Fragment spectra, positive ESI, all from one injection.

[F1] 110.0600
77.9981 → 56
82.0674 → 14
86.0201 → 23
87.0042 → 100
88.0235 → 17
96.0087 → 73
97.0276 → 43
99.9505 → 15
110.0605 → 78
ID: Best ion formula, uncertain: C6H8NO+. The call may need more than this one scan. Much of the strong signal is not assigned to this ion. Elutes at 307 s.

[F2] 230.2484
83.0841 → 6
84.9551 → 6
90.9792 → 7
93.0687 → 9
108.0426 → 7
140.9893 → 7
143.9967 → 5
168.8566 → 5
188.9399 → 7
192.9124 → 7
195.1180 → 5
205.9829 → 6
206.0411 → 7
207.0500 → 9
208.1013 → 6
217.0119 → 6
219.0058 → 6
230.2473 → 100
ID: Best ion formula, uncertain: C14H32NO+. Elutes at 315 s.

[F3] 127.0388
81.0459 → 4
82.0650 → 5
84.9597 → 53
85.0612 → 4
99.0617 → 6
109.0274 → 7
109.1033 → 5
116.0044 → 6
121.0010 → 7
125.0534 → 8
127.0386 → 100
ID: Best ion formula, uncertain: C6H7O3+. Elutes at 317 s.

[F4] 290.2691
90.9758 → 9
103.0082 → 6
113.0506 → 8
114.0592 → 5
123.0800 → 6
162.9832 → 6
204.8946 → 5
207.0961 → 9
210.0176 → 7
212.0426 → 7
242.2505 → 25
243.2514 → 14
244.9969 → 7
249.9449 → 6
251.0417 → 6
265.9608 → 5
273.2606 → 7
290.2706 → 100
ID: The ion is C16H36NO3+. This ion alone may not settle the call. Elutes at 318 s.

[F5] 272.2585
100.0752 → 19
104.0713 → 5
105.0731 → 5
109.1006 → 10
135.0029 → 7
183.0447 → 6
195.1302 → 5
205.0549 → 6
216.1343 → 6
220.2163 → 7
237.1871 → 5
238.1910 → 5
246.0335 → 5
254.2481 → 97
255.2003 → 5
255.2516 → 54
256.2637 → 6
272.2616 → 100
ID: Neutral losses: H2O to 254.2481. Fragments with one fitting formula: 104.0713 C4H10NO2+. Elutes at 322 s.

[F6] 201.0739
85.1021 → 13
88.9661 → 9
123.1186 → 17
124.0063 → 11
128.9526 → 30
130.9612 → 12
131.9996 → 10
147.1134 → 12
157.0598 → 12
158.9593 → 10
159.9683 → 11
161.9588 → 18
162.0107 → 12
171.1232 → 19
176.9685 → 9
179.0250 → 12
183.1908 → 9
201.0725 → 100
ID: Fragments with one fitting formula: 157.0598 C6H9N2O3+. Elutes at 326 s.

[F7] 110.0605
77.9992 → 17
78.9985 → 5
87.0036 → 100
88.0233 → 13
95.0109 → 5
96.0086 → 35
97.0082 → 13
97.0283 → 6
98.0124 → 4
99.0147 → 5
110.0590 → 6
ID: Best ion formula, uncertain: C6H8NO+. The call may need more than this one scan. Much of the strong signal is not assigned to this ion. Elutes at 335 s.

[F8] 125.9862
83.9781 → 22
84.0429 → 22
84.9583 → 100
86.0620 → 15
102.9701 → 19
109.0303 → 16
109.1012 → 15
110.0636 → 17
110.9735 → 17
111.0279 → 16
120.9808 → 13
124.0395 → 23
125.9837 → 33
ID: Likely inorganic or metal-containing ion. A better scan would help confirm this. Elutes at 335 s.

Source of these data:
Mass spectrometer: maXis 4G
Sample: method: maXis 4G LC-MS; run type: blank
Dataset: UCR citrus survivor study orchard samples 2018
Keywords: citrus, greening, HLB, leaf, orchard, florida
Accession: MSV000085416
